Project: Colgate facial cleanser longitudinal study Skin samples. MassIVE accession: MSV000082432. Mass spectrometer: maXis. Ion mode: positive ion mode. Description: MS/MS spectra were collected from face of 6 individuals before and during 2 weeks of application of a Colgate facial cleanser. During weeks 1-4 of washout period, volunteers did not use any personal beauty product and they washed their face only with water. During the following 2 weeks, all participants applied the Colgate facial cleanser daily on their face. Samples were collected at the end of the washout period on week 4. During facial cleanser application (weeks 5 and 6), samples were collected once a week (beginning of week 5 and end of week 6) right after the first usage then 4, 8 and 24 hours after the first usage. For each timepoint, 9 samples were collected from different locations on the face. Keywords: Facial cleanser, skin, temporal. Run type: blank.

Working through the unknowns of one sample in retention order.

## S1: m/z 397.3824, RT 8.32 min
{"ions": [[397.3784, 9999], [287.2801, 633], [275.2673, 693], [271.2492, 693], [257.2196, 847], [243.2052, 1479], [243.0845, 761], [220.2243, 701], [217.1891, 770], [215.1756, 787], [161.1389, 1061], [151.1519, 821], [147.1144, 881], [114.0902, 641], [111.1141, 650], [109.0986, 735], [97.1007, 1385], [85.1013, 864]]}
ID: Low-mass fragments fit 161.1389 C6H17N4O+, 97.1007 C7H13+, 85.1013 C6H13+.

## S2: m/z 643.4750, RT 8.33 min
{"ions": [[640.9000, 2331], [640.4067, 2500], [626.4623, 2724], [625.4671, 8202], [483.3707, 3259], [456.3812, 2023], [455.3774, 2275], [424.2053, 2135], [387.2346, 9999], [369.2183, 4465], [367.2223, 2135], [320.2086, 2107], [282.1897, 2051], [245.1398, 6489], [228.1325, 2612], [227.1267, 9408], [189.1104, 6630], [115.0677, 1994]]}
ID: Ion formula C36H67O9+; adduct and structure open. A better scan would help confirm this.

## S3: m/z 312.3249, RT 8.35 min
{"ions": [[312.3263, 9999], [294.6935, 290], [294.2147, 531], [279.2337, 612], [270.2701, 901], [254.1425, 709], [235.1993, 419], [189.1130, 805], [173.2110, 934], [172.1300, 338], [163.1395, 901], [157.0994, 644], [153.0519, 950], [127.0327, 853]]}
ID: Best ion formula, uncertain: C20H42NO+. A better scan would help confirm this.

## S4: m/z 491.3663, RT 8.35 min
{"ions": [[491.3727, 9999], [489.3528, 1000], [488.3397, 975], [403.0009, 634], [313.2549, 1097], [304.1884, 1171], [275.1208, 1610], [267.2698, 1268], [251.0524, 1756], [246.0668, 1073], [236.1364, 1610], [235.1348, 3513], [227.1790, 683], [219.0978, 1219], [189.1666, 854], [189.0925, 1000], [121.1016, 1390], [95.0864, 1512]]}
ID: Best ion formula, uncertain: C28H52NaO5+. A better scan would help confirm this.

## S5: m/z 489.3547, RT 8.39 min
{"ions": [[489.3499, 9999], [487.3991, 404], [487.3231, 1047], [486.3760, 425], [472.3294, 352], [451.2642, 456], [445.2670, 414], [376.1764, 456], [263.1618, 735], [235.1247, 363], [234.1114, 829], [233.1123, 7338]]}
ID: Formula candidates: C25H49N2O7+, score 0.21.

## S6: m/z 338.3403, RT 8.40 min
{"ions": [[338.3394, 9999, "C22H44NO+ (precursor)"], [322.3158, 443], [321.3137, 1610, "C22H41O+ loss of NH3"], [303.3045, 516, "C22H39+ loss of H2O + NH3"], [282.2709, 120], [226.2124, 151], [212.2002, 252, "C13H26NO+"], [191.1690, 105], [177.1585, 135], [163.1460, 120], [142.1202, 163], [128.1068, 95, "C7H14NO+"], [114.0914, 256, "C6H12NO+"], [111.1145, 111], [109.1006, 208, "C8H13+"], [100.0763, 125, "C5H10NO+"], [97.1003, 261, "C7H13+"], [85.1024, 195, "C6H13+"]]}
ID: Likely the lipid FA 22:1 amide (C22H43NO, [M+H]+).

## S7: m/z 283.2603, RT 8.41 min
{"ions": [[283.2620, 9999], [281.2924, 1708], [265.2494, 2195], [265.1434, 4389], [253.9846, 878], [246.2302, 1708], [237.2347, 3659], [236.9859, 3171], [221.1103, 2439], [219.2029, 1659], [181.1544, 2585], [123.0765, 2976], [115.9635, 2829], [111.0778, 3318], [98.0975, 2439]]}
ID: Ion formula C18H35O2+; adduct and structure open. A better scan would help confirm this. Much of the strong signal is not assigned to this ion.

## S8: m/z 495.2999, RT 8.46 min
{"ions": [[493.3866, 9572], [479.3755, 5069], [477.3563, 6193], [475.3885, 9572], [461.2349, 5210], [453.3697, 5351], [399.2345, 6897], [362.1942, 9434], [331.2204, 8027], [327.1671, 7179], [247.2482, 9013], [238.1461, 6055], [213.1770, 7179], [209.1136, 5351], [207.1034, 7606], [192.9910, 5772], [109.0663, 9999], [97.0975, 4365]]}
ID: Ion formula C29H45NaO3P+; adduct and structure open. Another ion of the same compound would help confirm this.

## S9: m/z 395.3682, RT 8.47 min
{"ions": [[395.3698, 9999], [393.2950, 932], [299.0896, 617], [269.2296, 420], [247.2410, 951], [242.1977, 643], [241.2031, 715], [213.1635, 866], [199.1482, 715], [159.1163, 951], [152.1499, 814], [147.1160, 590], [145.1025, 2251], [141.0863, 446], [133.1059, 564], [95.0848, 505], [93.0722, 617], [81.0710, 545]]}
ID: Ion formula C29H47+; adduct and structure open. A better scan would help confirm this.

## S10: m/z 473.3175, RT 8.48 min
{"ions": [[473.3163, 4021, "C29H46O3P+ (precursor)"], [471.3278, 1504], [457.3627, 758], [435.2839, 623], [418.2592, 1504], [417.2571, 2556, "C25H38O3P+ loss of C4H8"], [391.2931, 587], [371.2300, 673], [362.1991, 1161], [361.1930, 9999, "C21H30O3P+"], [354.9781, 1198], [307.1075, 660], [305.1313, 3410, "C17H22O3P+"], [249.0610, 1014], [247.2452, 562], [149.1262, 880], [122.0974, 721], [117.0956, 978]]}
ID: C29H46O3P+; most likely C29H45O3P as [M+H]+. No structure assigned. Likely class: Benzene and substituted derivatives.
Possible structures for C29H45O3P [M+H]+ (probability): CC(C)(C)c1ccc(OP(C)(=O)Oc2ccc(C(C)(C)C)cc2C(C)(C)C)c(C(C)(C)C)c1 (25%); bis(2,4-ditert-butylphenyl) methyl phosphite, COP(Oc1ccc(C(C)(C)C)cc1C(C)(C)C)Oc1ccc(C(C)(C)C)cc1C(C)(C)C (14%); Cc1cc(C(C)(C)C)c(OP(O)Oc2ccc(C(C)(C)C)cc2C(C)(C)C)c(C(C)(C)C)c1 (11%); other (50%)

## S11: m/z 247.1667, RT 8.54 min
{"ions": [[247.1642, 7309, "C12H19N6+ (precursor)"], [221.1729, 812], [189.1075, 2408], [189.0730, 1793], [165.1121, 1848, "C8H13N4+ loss of C4H6N2"], [148.0859, 784, "C8H10N3+ loss of C4H9N3"], [125.8964, 897], [124.0862, 9999, "C6H10N3+"]]}
ID: Best ion formula, uncertain: C12H19N6+.

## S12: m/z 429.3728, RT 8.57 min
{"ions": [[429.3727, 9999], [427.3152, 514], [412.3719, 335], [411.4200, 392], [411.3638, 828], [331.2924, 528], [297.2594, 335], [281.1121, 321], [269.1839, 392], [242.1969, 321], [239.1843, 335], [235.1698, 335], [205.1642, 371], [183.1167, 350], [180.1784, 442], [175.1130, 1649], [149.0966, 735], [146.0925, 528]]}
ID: Best ion formula, uncertain: C29H49O2+.

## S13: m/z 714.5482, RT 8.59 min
{"ions": [[697.5725, 962], [697.5340, 1561], [696.5413, 4008, "C40H74NO8+ loss of H2O"], [535.4985, 962], [534.4908, 2898, "C34H64NO3+"], [517.4727, 648, "C38H61+"], [516.4746, 698, "C34H62NO2+"], [504.4747, 806, "C33H62NO2+"], [461.2658, 648], [433.2188, 845], [430.2799, 737, "C22H40NO7+"], [320.1895, 658], [280.2675, 766], [275.1382, 766], [273.2560, 737, "C20H33+"], [263.2555, 1896], [262.2524, 9999, "C18H32N+"], [147.1208, 992]]}
ID: Likely the lipid HexCer 34:2;O3 (C40H75NO9, [M+H]+).

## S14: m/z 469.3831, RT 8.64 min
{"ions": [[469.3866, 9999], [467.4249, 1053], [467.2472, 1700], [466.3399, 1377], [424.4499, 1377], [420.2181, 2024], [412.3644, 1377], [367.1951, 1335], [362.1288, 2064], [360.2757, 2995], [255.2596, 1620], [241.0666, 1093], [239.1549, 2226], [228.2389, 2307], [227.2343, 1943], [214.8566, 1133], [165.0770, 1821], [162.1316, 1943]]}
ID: Best ion formula, uncertain: C26H54NaO5+. Another ion of the same compound would help confirm this. Much of the strong signal is not assigned to this ion.

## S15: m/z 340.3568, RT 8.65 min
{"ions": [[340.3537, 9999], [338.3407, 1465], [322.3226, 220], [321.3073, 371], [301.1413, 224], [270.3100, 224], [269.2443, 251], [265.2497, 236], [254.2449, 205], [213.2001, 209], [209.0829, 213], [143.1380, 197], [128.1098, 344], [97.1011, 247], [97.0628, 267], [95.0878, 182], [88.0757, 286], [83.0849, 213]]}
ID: Best ion formula, uncertain: C22H46NO+. A better scan would help confirm this.

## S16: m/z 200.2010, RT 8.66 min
{"ions": [[200.1991, 9999, "C12H26NO+ (precursor)"], [159.9491, 1442], [102.0905, 2132, "C5H12NO+ loss of C7H14"]]}
ID: C12H26NO+; most likely C12H25NO as [M+H]+. No structure assigned. A better scan would help confirm this.
Possible structures for C12H25NO [M+H]+ (probability): Dodecanamide, CCCCCCCCCCCC(N)=O (26%); other (74%)

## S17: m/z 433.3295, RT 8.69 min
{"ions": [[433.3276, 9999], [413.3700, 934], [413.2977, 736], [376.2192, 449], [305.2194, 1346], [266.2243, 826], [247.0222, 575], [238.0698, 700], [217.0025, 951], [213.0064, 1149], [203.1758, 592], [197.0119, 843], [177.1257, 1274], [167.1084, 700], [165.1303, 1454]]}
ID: Best ion formula, uncertain: C27H45O4+. A better scan would help confirm this.

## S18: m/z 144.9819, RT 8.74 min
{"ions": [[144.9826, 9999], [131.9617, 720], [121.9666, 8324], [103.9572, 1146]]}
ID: Probably not a sample metabolite as such: iron adduct ion, FeC3H7NO2+.

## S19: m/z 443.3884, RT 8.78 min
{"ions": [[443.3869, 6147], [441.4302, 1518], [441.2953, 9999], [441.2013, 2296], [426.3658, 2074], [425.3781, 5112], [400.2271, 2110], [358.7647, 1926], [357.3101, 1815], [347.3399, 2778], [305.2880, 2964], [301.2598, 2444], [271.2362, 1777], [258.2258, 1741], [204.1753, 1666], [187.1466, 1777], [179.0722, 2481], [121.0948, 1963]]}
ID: Best ion formula, uncertain: C30H51O2+. Much of the strong signal is not assigned to this ion.

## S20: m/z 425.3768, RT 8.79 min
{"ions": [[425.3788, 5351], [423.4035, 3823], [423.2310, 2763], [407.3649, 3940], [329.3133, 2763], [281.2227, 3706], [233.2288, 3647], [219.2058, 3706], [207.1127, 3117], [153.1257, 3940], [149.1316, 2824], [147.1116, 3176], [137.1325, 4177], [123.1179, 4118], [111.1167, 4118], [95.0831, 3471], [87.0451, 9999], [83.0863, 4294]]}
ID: Best ion formula, uncertain: C30H49O+. Much of the strong signal is not assigned to this ion.

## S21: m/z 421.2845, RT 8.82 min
{"ions": [[421.2833, 9999, "C27H37N2O2+ (precursor)"], [351.2038, 751, "C22H27N2O2+ loss of C5H10"], [350.2036, 1514], [343.3014, 388], [321.1570, 842, "C20H21N2O2+"], [309.1594, 690, "C19H21N2O2+"], [308.1461, 606], [274.0993, 563], [252.0848, 1393], [251.0819, 7660, "C15H11N2O2+"], [243.1963, 394], [239.0815, 496, "C14H11N2O2+"], [231.1548, 381], [165.1290, 733], [127.1478, 1683, "C9H19+"], [121.1025, 418], [107.0853, 376, "C8H11+"], [97.0625, 424]]}
ID: C27H37N2O2+; most likely C27H36N2O2 as [M+H]+. No structure assigned. Likely class: Anthracenes.
Possible structures for C27H36N2O2 [M+H]+ (probability): CCCCC(CC)CNc1ccc(NCCC(C)C)c2c1C(=O)c1ccccc1C2=O (17%); 1-(2-ethylhexylamino)-4-(pentylamino)anthracene-9,10-dione, CCCCCNc1ccc(NCC(CC)CCCC)c2c1C(=O)c1ccccc1C2=O (16%); other (67%)

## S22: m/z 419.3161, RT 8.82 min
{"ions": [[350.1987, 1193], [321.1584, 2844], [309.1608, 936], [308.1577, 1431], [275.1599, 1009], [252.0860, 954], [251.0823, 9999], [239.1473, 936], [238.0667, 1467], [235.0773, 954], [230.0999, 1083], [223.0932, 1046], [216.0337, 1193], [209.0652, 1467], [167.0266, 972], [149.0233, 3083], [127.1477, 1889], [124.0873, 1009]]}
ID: Best ion formula, uncertain: C26H43O4+. Much of the strong signal is not assigned to this ion.

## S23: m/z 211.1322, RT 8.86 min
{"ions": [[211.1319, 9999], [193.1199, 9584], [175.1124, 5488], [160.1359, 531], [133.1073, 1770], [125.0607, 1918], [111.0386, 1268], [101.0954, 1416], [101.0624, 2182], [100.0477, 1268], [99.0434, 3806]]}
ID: Ion formula C12H19O3+; adduct and structure open.

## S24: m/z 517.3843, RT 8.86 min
{"ions": [[517.3895, 9999, "C30H54NaO5+ (precursor)"], [515.3610, 3313], [459.3537, 244], [423.0913, 275], [261.1501, 397, "C16H21O3+"], [251.0539, 672], [237.1096, 611, "C11H18NaO4+"], [235.1301, 2229, "C12H20NaO3+"], [234.1197, 1725], [233.1156, 7680], [226.0446, 687], [219.1347, 794, "C12H20NaO2+"], [205.1043, 794], [183.0851, 1221], [173.0954, 779, "C12H13O+"], [172.0874, 733], [151.1124, 977, "C10H15O+"], [104.8728, 275]]}
ID: C30H54NaO5+; most likely C30H54O5 as [M+Na]+. No structure assigned.

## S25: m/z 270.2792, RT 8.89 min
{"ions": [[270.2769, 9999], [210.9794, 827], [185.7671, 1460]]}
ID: Best ion formula, uncertain: C17H36NO+. A better scan would help confirm this.
